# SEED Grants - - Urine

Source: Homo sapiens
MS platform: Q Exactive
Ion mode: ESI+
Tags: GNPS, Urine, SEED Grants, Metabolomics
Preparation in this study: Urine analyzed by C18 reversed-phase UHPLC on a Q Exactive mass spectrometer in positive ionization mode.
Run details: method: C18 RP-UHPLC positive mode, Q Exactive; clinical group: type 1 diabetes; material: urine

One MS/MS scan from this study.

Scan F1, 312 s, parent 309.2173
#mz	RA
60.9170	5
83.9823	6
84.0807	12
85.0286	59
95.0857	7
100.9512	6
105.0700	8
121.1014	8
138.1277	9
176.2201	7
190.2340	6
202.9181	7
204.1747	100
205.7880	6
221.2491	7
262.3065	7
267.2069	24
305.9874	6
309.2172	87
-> Best ion formula, uncertain: C17H29N2O3+. Confidence 0.80.
Annotated peaks: 309.2172 = C17H29N2O3+ (precursor); 267.2069 = C15H27N2O2+ (C2H2O lost); 204.1747 = C14H22N+ (C3H7NO3 lost); 138.1277 = C9H16N+ (C8H13NO3 lost); 121.1014 = C9H13+ (C8H16N2O3 lost); 105.0700 = C8H9+; 95.0857 = C7H11+; 85.0286 = C4H5O2+; 84.0807 = C5H10N+
